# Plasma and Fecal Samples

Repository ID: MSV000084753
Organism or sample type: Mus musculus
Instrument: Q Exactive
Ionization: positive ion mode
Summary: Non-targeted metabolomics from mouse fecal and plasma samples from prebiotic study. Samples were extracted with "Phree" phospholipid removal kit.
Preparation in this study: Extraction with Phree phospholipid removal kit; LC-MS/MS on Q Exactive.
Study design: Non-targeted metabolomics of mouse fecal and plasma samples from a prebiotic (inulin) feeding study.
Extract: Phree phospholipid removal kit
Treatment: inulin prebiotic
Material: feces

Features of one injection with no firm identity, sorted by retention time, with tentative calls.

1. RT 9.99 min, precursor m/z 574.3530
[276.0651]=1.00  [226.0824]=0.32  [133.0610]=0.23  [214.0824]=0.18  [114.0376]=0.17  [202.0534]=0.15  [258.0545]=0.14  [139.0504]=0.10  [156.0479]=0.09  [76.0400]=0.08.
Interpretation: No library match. No formula scored well. By mass alone: 139.0504 C6H7N2O2+, 76.0400 C2H6NO2+.

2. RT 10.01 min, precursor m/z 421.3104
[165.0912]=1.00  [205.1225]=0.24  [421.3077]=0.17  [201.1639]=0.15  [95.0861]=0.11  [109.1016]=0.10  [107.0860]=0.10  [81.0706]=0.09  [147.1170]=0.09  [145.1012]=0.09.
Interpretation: Tentative composition C29H41O2+.
Structure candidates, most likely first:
0.19 CC(C)=CCCC(C)=CC=CC(C)=CC=CC1(C)CCc2c(C)c(O)c(C)c(C)c2O1 as [M+H]+
0.05 COc1cc(C)c(OC)c(CC=C(C)CC(O)C=C(C)CCC=C(C)C(O)CC=C(C)C)c1 as [M+H-2H2O]+ (in silico)
0.03 CC(=CCCC(C)=CCCC1(C)CCc2c(C)c(O)c(C)c(C)c2O1)CCC=C(CO)CO as [M+H-2H2O]+
0.73 not listed
Peaks:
81.0706 C6H9+
95.0861 C7H11+
107.0860 C8H11+
109.1016 C8H13+
145.1012 C11H13+
147.1170 C11H15+
165.0912 C10H13O2+
201.1639 C15H21+
205.1225 C13H17O2+
421.3077 precursor

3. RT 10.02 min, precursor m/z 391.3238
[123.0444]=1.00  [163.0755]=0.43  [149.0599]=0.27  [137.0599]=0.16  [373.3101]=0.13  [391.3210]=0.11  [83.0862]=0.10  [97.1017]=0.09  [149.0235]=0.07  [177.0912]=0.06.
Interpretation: C25H43O3+; most likely C25H42O3 as [M+H]+. No structure assigned.
Peaks:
83.0862 C6H11+
97.1017 C7H13+
123.0444 C7H7O2+
137.0599 C8H9O2+
149.0599 C9H9O2+
163.0755 C10H11O2+
177.0912 C11H13O2+
373.3101 C25H41O2+ (H2O lost)
391.3210 precursor

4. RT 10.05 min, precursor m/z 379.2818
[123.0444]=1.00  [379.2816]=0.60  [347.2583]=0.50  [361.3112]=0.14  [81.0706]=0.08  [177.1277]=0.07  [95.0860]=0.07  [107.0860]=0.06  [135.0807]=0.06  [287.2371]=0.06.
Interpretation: Tentative composition C21H40NaO4+. This ion alone may not settle the call.
Peaks:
81.0706 C6H9+
95.0860 C7H11+
107.0860 C8H11+
123.0444 C7H7O2+
135.0807 C9H11O+
177.1277 C12H17O+
287.2371 C20H31O+ (CH9NaO3 lost)
379.2816 precursor

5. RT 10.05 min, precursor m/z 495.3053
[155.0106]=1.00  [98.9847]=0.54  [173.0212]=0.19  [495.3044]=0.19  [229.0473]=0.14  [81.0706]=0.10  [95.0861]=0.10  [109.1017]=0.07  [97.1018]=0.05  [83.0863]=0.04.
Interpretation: C24H48O8P+; most likely C24H47O8P as [M+H]+. No structure assigned. Likely class: Glycerophospholipids.
Peaks:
81.0706 C6H9+
83.0863 C6H11+
95.0861 C7H11+
97.1018 C7H13+
98.9847 H4O4P+
109.1017 C8H13+
155.0106 C3H8O5P+
173.0212 C3H10O6P+
229.0473 C6H14O7P+
495.3044 precursor

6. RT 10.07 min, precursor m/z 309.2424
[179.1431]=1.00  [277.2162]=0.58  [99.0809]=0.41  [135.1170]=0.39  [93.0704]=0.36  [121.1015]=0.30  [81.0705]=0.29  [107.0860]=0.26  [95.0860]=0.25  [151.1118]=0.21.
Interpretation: Tentatively the lipid FA 18:3;O methyl ester (C19H32O3, [M+H]+).
Peaks:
81.0705 C6H9+
93.0704 C7H9+
95.0860 C7H11+
99.0809 C6H11O+
107.0860 C8H11+
121.1015 C9H13+ (C10H20O3 lost)
135.1170 C10H15+ (C9H18O3 lost)
151.1118 C10H15O+ (C9H18O2 lost)
179.1431 C12H19O+ (C7H14O2 lost)
277.2162 C18H29O2+ (CH4O lost)

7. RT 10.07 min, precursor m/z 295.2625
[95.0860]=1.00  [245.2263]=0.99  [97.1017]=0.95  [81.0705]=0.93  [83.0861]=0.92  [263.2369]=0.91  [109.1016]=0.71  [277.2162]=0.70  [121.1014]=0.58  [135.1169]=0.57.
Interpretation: C19H35O2+; most likely C19H34O2 as [M+H]+. No structure assigned.
Peaks:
81.0705 C6H9+
83.0861 C6H11+
95.0860 C7H11+
97.1017 C7H13+ (C12H22O2 lost)
109.1016 C8H13+ (C11H22O2 lost)
121.1014 C9H13+ (C10H22O2 lost)
135.1169 C10H15+ (C9H20O2 lost)
245.2263 C18H29+ (CH6O2 lost)
263.2369 C18H31O+ (CH4O lost)

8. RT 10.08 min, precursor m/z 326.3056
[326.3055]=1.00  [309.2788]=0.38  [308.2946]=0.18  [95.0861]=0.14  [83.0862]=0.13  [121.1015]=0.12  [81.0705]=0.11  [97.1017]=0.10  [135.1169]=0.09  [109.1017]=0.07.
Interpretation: Tentatively the lipid NAE 18:1 (C20H39NO2, [M+H]+).
Peaks:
81.0705 C6H9+
83.0862 C6H11+
95.0861 C7H11+
97.1017 C7H13+
109.1017 C8H13+
121.1015 C9H13+
135.1169 C10H15+ (C10H25NO2 lost)
308.2946 C20H38NO+ (H2O lost)
309.2788 C20H37O2+ (NH3 lost)
326.3055 precursor

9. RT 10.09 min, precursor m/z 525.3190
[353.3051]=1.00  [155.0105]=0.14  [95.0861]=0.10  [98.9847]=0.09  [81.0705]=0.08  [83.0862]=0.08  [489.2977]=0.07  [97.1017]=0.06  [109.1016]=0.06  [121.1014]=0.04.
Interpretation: Tentatively the lipid LPG 19:1 (C25H49O9P, [M+H]+).
Peaks:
81.0705 C6H9+
83.0862 C6H11+
95.0861 C7H11+
97.1017 C7H13+
98.9847 H4O4P+
109.1016 C8H13+
121.1014 C9H13+
155.0105 C3H8O5P+
353.3051 C22H41O3+ (C3H9O6P lost)
489.2977 C25H46O7P+ (2 H2O lost)

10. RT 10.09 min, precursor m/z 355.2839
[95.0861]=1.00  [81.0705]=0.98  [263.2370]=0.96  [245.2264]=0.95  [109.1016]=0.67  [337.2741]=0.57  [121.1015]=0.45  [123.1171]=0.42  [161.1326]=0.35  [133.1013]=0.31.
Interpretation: C21H39O4+; most likely C21H38O4 as [M+H]+. No structure assigned.
Peaks:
81.0705 C6H9+
95.0861 C7H11+
109.1016 C8H13+
121.1015 C9H13+
123.1171 C9H15+
133.1013 C10H13+
161.1326 C12H17+ (C9H22O4 lost)
245.2264 C18H29+ (C3H10O4 lost)
263.2370 C18H31O+ (C3H8O3 lost)
337.2741 C21H37O3+ (H2O lost)

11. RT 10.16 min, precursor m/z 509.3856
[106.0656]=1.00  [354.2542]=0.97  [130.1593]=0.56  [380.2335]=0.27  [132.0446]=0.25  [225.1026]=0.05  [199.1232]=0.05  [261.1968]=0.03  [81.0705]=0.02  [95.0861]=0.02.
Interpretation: [M+H]+ of C31H48N4O2; best candidate, uncertain: CCCCCCCCNC(=O)Nc1ccc(Cc2ccc(NC(=O)NCCCCCCCC)cc2)cc1.
Structure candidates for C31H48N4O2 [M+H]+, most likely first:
0.64 CCCCCCCCNC(=O)Nc1ccc(Cc2ccc(NC(=O)NCCCCCCCC)cc2)cc1
0.04 CCCCC(CC)CNC(=O)Nc1ccc(Cc2ccc(NC(=O)NCC(CC)CCCC)cc2)cc1
0.32 not listed
Peaks:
106.0656 C7H8N+
130.1593 C8H20N+
132.0446 C8H6NO+
199.1232 C13H15N2+
225.1026 C14H13N2O+
354.2542 C22H32N3O+ (C9H17NO lost)
380.2335 C23H30N3O2+ (C8H19N lost)

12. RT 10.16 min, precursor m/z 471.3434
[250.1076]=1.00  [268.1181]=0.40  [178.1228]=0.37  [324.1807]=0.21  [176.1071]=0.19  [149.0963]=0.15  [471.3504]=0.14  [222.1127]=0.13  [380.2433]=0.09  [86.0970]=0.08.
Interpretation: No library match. Candidate ion formulas, none certain: C25H47N2O6+ (score 0.24, explains 77%). By mass alone: 86.0970 C5H12N+.

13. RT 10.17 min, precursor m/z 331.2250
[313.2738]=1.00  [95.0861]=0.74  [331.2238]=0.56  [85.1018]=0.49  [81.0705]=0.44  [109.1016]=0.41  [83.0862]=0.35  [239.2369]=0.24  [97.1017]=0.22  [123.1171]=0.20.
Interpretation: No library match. No formula scored well. By mass alone: 123.1171 C9H15+, 109.1016 C8H13+, 97.1017 C7H13+, 95.0861 C7H11+, 85.1018 C6H13+, 83.0862 C6H11+, 81.0705 C6H9+.

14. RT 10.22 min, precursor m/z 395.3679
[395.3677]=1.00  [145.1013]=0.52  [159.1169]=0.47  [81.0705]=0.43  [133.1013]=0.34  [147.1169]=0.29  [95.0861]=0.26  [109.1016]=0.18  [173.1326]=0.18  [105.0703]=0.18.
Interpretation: Tentative composition C29H47+.
Structure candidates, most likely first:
0.19 Ikshusterol, CCC(CCC(C)C1CCC2C3C(O)C=C4CC(O)CCC4(C)C3CCC12C)C(C)C as [M+H-2H2O]+
0.04 Stigmast-4-ene-3,6-diol, CCC(CCC(C)C1CCC2C3CC(O)C4=CC(O)CCC4(C)C3CCC12C)C(C)C as [M+H-2H2O]+
0.04 CCC(CCC(C)C1CCC2C3C=CC4=CC=CCC4(C)C3CCC12C)C(C)C as [M+H]+
0.73 not listed
Peaks:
81.0705 C6H9+
95.0861 C7H11+
105.0703 C8H9+
109.1016 C8H13+
133.1013 C10H13+
145.1013 C11H13+
147.1169 C11H15+
159.1169 C12H15+
173.1326 C13H17+
395.3677 precursor

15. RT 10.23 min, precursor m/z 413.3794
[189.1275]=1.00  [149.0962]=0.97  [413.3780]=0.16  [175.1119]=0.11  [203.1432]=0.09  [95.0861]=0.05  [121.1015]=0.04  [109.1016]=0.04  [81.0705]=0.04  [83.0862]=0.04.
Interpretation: [M+H-H2O]+ of C29H50O2; probably alpha-Tocopherol, Cc1c(C)c2c(c(C)c1O)CCC(C)(CCCC(C)CCCC(C)CCCC(C)C)O2 or a near isomer.
Structure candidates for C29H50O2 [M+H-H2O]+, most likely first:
0.89 alpha-Tocopherol, Cc1c(C)c2c(c(C)c1O)CCC(C)(CCCC(C)CCCC(C)CCCC(C)C)O2
0.11 not listed
Peaks:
81.0705 C6H9+
95.0861 C7H11+
109.1016 C8H13+
121.1015 C9H13+
149.0962 C10H13O+
175.1119 C12H15O+
189.1275 C13H17O+
203.1432 C14H19O+
413.3780 precursor
